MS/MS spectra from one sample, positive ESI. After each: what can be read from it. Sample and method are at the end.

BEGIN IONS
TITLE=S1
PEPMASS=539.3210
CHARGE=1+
55.0548 15 C4H7+
67.0545 20 C5H7+
79.0546 13 C6H7+
81.0702 16 C6H9+
83.0857 22 C6H11+
93.0700 12 C7H9+
95.0855 10 C7H11+
97.1013 64 C7H13+
107.0856 24 C8H11+
109.1013 8 C8H13+
125.0962 100 C8H13O+
135.0808 14 C9H11O+
143.1069 11 C8H15O2+
153.0913 29 C9H13O2+
171.1015 15 C9H15O3+
189.1123 98 C9H17O4+
227.1281 37 C12H19O4+
245.1394 10 C12H21O5+
259.1695 8 C17H23O2+
369.2283 16 C20H33O6+ (C9H14O3 lost)
387.2413 7
539.3240 36 precursor
END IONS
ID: Tentative composition C29H47O9+. Another ion of the same compound would help confirm this. Retention time: 279 s.

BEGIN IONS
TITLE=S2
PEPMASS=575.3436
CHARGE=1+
55.0548 15 C4H7+
67.0546 9 C5H7+
69.0339 5 C4H5O+
79.0545 8 C6H7+
81.0702 7 C6H9+
83.0857 19 C6H11+
97.1012 70 C7H13+
107.0856 22 C8H11+
125.0962 100 C8H13O+
135.0805 7 C9H11O+
143.1067 11 C8H15O2+
153.0912 15 C9H13O2+
171.1016 16 C9H15O3+
189.1122 96 C9H17O4+
227.1280 78 C12H19O4+
245.1385 22 C12H21O5+
369.2274 34 C20H33O6+
387.2379 42 C20H35O7+ (C9H16O4 lost)
397.2228 10 C21H33O7+ (C8H18O4 lost)
415.2323 24 C21H35O8+ (C8H16O3 lost)
539.3213 12 C29H47O9+ (2 H2O lost)
557.3326 10 C29H49O10+ (H2O lost)
END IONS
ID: Tentative composition C29H51O11+. Retention time: 278 s.

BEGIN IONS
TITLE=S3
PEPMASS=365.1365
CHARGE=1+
55.0547 16 C4H7+
67.0546 13 C5H7+
69.0702 25 C5H9+
79.0545 11 C6H7+
81.0700 14 C6H9+
93.0699 13 C7H9+
95.0857 14 C7H11+
97.0288 8 C5H5O2+
97.1014 16 C7H13+
99.0809 7 C6H11O+
107.0861 9 C8H11+
109.1012 15 C8H13+
119.0861 9 C9H11+
121.1016 9 C9H13+
125.0962 20 C8H13O+
180.9898 15
223.1329 27 C13H19O3+ (C7H3NaO2 lost)
235.0379 9
273.1847 15
291.1957 67
321.1100 17 C18H18NaO4+ (C2H4O lost)
365.1380 100 precursor
END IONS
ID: Tentative composition C20H22NaO5+. This scan alone may not settle the call. Retention time: 273 s.

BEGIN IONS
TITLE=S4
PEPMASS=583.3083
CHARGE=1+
55.0547 6 C4H7+
79.0546 4 C6H7+
83.0858 15 C6H11+
97.1013 12 C7H13+
107.0852 5 C8H11+
111.0804 7 C7H11O+
123.0418 10 C5H8NaO2+
125.0962 17 C8H13O+
153.0906 4 C9H13O2+
175.0967 5 C8H15O4+
183.0984 8 C8H16NaO3+
189.1122 9 C9H17O4+
197.0785 9 C8H14NaO4+
211.0938 16 C9H16NaO4+
213.1119 6 C11H17O4+
227.1271 15 C12H19O4+
343.1299 5
395.2040 22 C19H32NaO7+ (C9H16O4 lost)
409.2201 16 C20H34NaO7+ (C8H14O4 lost)
423.1994 9 C20H32NaO8+ (C8H16O3 lost)
437.2126 5
583.3089 100 precursor
END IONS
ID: Tentative composition C28H48NaO11+. Retention time: 270 s.

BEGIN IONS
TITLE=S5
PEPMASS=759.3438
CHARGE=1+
67.0546 21 C5H7+
79.0544 20 C6H7+
83.0493 23 C5H7O+
91.0542 32 C7H7+
93.0699 32 C7H9+
95.0492 100 C6H7O+
105.0700 20 C8H9+
117.0698 33 C9H9+
129.0701 22 C10H9+
131.0855 34 C10H11+
141.0698 19 C11H9+
155.0859 26 C12H11+
157.1013 22 C12H13+
167.0855 20 C13H11+
169.1011 20 C13H13+
179.0857 19 C14H11+
181.1014 21 C14H13+
195.1168 20 C15H15+
221.1331 47 C17H17+
279.1747 76 C20H23O+
339.1957 47 C22H27O3+
399.2148 22
END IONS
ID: Tentative composition C36H55O17+. Another ion of the same compound would help confirm this. Retention time: 276 s.

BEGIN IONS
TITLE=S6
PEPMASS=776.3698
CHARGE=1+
79.0546 10 C6H7+
91.0543 24 C7H7+
93.0699 25 C7H9+
95.0492 30 C6H7O+
105.0700 12 C8H9+
117.0699 25 C9H9+
119.0854 12 C9H11+
129.0698 21 C10H9+
131.0858 15 C10H11+
143.0858 20 C11H11+
155.0858 18 C12H11+
157.1017 16 C12H13+
167.0851 20 C13H11+
169.1015 17 C13H13+
181.1012 19 C14H13+
193.1013 10 C15H13+
195.1174 24 C15H15+
221.1327 22 C17H17+
261.1636 11 C20H21+
279.1749 100 C20H23O+
339.1960 60 C22H27O3+
399.2152 16
END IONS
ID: Ion C36H58NO17+, likely [M+NH4]+ of C36H54O17; structure open. Retention time: 275 s.

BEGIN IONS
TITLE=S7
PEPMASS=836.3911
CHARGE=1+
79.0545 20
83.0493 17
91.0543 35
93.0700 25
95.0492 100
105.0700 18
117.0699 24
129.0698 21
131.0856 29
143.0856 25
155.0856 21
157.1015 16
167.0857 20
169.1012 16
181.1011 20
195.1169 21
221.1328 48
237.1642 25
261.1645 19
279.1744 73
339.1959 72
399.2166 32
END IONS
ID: Fragments with one fitting formula: 169.1012 C13H13+, 157.1015 C12H13+, 155.0856 C12H11+, 143.0856 C11H11+, 131.0856 C10H11+, 129.0698 C10H9+, 117.0699 C9H9+, 105.0700 C8H9+, 95.0492 C6H7O+, 93.0700 C7H9+, 91.0543 C7H7+, 83.0493 C5H7O+, 79.0545 C6H7+. Commonly read as 91.0543 (benzyl or tropylium), though other structures fit. Retention time: 274 s.

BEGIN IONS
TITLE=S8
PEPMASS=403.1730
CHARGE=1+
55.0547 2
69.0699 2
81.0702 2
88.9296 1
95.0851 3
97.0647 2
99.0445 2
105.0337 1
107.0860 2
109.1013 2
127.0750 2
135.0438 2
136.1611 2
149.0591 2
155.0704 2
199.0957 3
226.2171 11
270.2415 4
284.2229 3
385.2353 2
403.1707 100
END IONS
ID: Tentative composition C20H28NaO7+. This scan alone may not settle the call. Retention time: 272 s.

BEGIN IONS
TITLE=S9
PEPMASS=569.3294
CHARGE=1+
55.0546 7 C4H7+
67.0545 4 C5H7+
69.0702 3 C5H9+
79.0545 6 C6H7+
81.0699 4 C6H9+
83.0491 4 C5H7O+
83.0856 8 C6H11+
89.0595 4 C4H9O2+
97.1012 22 C7H13+
107.0855 7 C8H11+
125.0963 16 C8H13O+
133.0856 4 C6H13O3+
133.1014 3 C10H13+
143.1063 4 C8H15O2+
183.0990 12 C8H16NaO3+
189.1116 8 C9H17O4+
211.0939 14 C9H16NaO4+
227.1272 10 C12H19O4+
249.1116 4 C14H17O4+
381.2254 30 C19H34NaO6+ (C9H16O4 lost)
409.2186 24 C20H34NaO7+ (C8H16O3 lost)
569.3279 100 precursor
END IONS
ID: Tentative composition C28H50NaO10+. Retention time: 274 s.

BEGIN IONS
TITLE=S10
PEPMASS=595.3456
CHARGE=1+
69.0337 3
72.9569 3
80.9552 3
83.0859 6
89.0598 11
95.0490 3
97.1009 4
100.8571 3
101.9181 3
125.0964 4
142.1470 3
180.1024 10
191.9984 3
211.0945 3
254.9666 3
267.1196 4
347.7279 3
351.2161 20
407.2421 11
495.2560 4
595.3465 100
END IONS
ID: Fragments with one fitting formula: 125.0964 C8H13O+, 97.1009 C7H13+, 95.0490 C6H7O+, 89.0598 C4H9O2+, 83.0859 C6H11+, 69.0337 C4H5O+. Commonly read as 89.0598 (polyethylene glycol unit), though other structures fit. Retention time: 277 s.

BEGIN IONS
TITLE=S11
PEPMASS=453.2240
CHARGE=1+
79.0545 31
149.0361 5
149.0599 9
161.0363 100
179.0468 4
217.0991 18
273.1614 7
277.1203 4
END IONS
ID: Fragments with one fitting formula: 79.0545 C6H7+. Ranked ion formulas (unconfirmed): C20H38O9P+ (90% of fragment height). Retention time: 278 s.

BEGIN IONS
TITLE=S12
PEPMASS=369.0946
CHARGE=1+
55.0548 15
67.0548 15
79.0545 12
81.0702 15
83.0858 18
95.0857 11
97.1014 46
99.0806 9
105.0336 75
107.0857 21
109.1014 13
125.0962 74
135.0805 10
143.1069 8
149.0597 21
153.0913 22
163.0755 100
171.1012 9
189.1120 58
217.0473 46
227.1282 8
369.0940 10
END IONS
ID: Ranked ion formulas (unconfirmed): C13H22O10P+ (100% of fragment height); C18H18NaO7+ (97% of fragment height). Assuming C13H22O10P+: peaks explained: 227.1282 C12H19O4+, 217.0473 C5H14O7P+, 189.1120 C9H17O4+, 171.1012 C9H15O3+, 163.0755 C10H11O2+, 153.0913 C9H13O2+, 149.0597 C9H9O2+, 143.1069 C8H15O2+, 135.0805 C9H11O+, 125.0962 C8H13O+, 109.1014 C8H13+, 107.0857 C8H11+, 105.0336 C7H5O+, 99.0806 C6H11O+, 97.1014 C7H13+, 95.0857 C7H11+, 83.0858 C6H11+, 81.0702 C6H9+, 79.0545 C6H7+, 67.0548 C5H7+, 55.0548 C4H7+. Retention time: 278 s.

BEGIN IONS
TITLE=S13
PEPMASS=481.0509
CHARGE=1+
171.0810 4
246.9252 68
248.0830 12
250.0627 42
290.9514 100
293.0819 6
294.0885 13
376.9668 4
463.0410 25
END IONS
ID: Neutral losses: H2O to 463.0410. Ranked ion formulas (unconfirmed): C19H19ClNaO11+ (94% of fragment height). Retention time: 273 s.

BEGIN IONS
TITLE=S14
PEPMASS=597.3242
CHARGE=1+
55.0547 5 C4H7+
79.0543 2 C6H7+
81.0701 4 C6H9+
83.0854 4 C6H11+
89.0597 3 C4H9O2+
93.0698 2 C7H9+
97.1013 15 C7H13+
107.0854 4 C8H11+
125.0963 22 C8H13O+
143.1064 2 C8H15O2+
153.0913 2 C9H13O2+
171.1018 3 C9H15O3+
183.0995 11 C8H16NaO3+
189.1125 10 C9H17O4+
193.0837 2 C9H14NaO3+
211.0942 33 C9H16NaO4+
227.1280 22 C12H19O4+
249.1088 4
387.2365 4
409.2200 38 C20H34NaO7+ (C9H16O4 lost)
437.2121 13
597.3238 100 precursor
END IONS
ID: Tentative composition C29H50NaO11+. Retention time: 279 s.

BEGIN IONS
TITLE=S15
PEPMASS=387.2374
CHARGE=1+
55.0548 32 C4H7+
67.0546 13 C5H7+
69.0703 10 C5H9+
79.0545 22 C6H7+
81.0701 17 C6H9+
83.0857 31 C6H11+
97.1013 100 C7H13+
107.0856 32 C8H11+
125.0962 99 C8H13O+
143.1069 14 C8H15O2+
153.0909 9 C9H13O2+
154.9323 16
171.1022 12 C9H15O3+
172.9429 51
189.1122 66 C9H17O4+ (C11H18O3 lost)
190.9532 41
199.1329 8 C11H19O3+ (C9H16O4 lost)
227.1274 12 C12H19O4+ (C8H16O3 lost)
323.1198 19
341.1309 69
369.2274 10 C20H33O6+ (H2O lost)
387.2398 43 precursor
END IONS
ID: Ion formula C20H35O7+; adduct and structure open. This scan alone may not settle the call. Retention time: 279 s.

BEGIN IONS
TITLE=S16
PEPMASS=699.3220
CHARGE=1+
67.0546 16 C5H7+
79.0545 17 C6H7+
91.0543 37 C7H7+
93.0701 24 C7H9+
95.0492 100 C6H7O+
105.0699 14 C8H9+
117.0700 28 C9H9+
119.0856 13 C9H11+
129.0699 23 C10H9+
131.0857 22 C10H11+
141.0701 14 C11H9+
143.0858 26 C11H11+
155.0853 18 C12H11+
157.1013 18 C12H13+
167.0858 22 C13H11+
169.1013 19 C13H13+
181.1013 18 C14H13+
195.1170 25 C15H15+
221.1328 33 C17H17+
237.1644 16 C18H21+
279.1745 77 C20H23O+
339.1956 29 C22H27O3+
END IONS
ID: Tentative composition C34H51O15+. Retention time: 274 s.

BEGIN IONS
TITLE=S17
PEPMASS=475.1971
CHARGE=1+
59.0497 40 C3H7O+
105.0336 17 C7H5O+
117.0911 15 C6H13O2+
149.0236 5 C8H5O3+
149.0598 100 C9H9O2+
161.0364 8
163.0753 7 C10H11O2+
193.0860 13 C11H13O3+
355.1652 5
415.1860 9
END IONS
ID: Ion C25H31O9+, likely [M+H]+ of C25H30O9; structure open. Likely class: Benzene and substituted derivatives. This scan alone may not settle the call. Retention time: 276 s.

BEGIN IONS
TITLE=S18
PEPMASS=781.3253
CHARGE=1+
67.0546 21 C5H7+
79.0543 30 C6H7+
91.0542 52 C7H7+
93.0700 51 C7H9+
95.0493 36 C6H7O+
105.0701 43 C8H9+
117.0699 57 C9H9+
119.0857 25 C9H11+
129.0699 41 C10H9+
131.0857 37 C10H11+
143.0856 29 C11H11+
155.0856 35 C12H11+
157.1012 27 C12H13+
167.0855 25 C13H11+
169.1012 26 C13H13+
181.1018 21 C14H13+
195.1168 38 C15H15+
279.1749 100 C20H23O+
337.2527 23 C24H33O+
355.2625 56
373.2747 33 C24H37O3+
781.3275 22 precursor
END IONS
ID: Ion C36H54NaO17+, likely [M+Na]+ of C36H54O17; structure open. Another ion of the same compound would help confirm this. Retention time: 274 s.

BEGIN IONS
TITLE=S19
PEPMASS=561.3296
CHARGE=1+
55.0547 19 C4H7+
83.0857 62 C6H11+
97.1013 65 C7H13+
107.0853 25 C8H11+
111.0808 41 C7H11O+
125.0962 100 C8H13O+
129.0909 19 C7H13O2+
153.0916 15 C9H13O2+
157.0865 16 C8H13O3+
175.0968 60 C8H15O4+
189.1121 87 C9H17O4+
213.1121 40 C11H17O4+
227.1283 80 C12H19O4+
245.1377 24 C12H21O5+
355.2110 32 C19H31O6+
369.2268 23 C20H33O6+ (C8H16O5 lost)
373.2224 43 C19H33O7+ (C9H16O4 lost)
383.2069 15 C20H31O7+ (C8H18O4 lost)
387.2390 31 C20H35O7+ (C8H14O4 lost)
401.2149 28
525.3061 21 C28H45O9+ (2 H2O lost)
543.3226 16
END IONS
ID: Tentative composition C28H49O11+. Retention time: 270 s.

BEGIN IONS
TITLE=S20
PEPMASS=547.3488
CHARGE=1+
55.0548 14 C4H7+
67.0545 12 C5H7+
83.0857 23 C6H11+
89.0600 16 C4H9O2+
97.1013 65 C7H13+
107.0856 18 C8H11+
125.0962 100 C8H13O+
133.0859 9 C6H13O3+
143.1069 21 C8H15O2+
153.0912 13 C9H13O2+
171.1022 9 C9H15O3+
189.1123 64 C9H17O4+
199.1327 11 C11H19O3+
217.1433 21 C11H21O4+
227.1294 18
245.1382 26 C12H21O5+
359.2415 22
369.2270 23 C20H33O6+ (C8H18O4 lost)
387.2378 53 C20H35O7+ (C8H16O3 lost)
431.2766 12
511.3258 10 C28H47O8+ (2 H2O lost)
529.3378 15 C28H49O9+ (H2O lost)
END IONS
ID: Ion C28H51O10+, likely [M+H]+ of C28H50O10; structure open. Retention time: 275 s.

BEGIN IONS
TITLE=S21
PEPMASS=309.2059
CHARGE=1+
55.0548 5 C4H7+
67.0546 5 C5H7+
69.0703 7 C5H9+
71.0859 6 C5H11+
81.0701 12 C6H9+
83.0857 6 C6H11+
93.0701 6 C7H9+
95.0856 12 C7H11+
97.1013 6 C7H13+
99.0805 5 C6H11O+
109.1014 6 C8H13+
121.1010 5 C9H13+ (C9H16O4 lost)
123.0804 5 C8H11O+ (C10H18O3 lost)
125.0961 5 C8H13O+ (C10H16O3 lost)
133.1012 4 C10H13+ (C8H16O4 lost)
151.0755 6 C9H11O2+ (C9H18O2 lost)
179.1068 4 C11H15O2+ (C7H14O2 lost)
193.1225 7 C12H17O2+ (C6H12O2 lost)
263.1999 5 C17H27O2+ (CH2O2 lost)
273.1844 5 C18H25O2+ (2 H2O lost)
291.1960 28 C18H27O3+ (H2O lost)
309.2060 100 precursor
END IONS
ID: Tentatively the lipid FA 18:4;O2 (C18H28O4, [M+H]+). Retention time: 278 s.

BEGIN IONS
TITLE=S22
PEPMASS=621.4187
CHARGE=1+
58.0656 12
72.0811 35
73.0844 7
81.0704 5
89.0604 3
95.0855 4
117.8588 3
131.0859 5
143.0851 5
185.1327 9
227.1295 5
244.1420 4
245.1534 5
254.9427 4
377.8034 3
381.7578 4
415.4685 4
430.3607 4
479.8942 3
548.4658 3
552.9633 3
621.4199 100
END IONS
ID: Ion formula C30H62NaO11+; adduct and structure open. Another ion of the same compound would help confirm this. Retention time: 270 s.

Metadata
Species: Homo sapiens
Mass spectrometer: Q Exactive
Method: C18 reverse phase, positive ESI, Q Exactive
Extract: ethanol-water (9:1)
Time: day 25
Clinical group: Staphylococcus aureus device infection
Treatment: bacteriophage therapy with antibiotics
Material: feces swab
Title: Bacteriophage
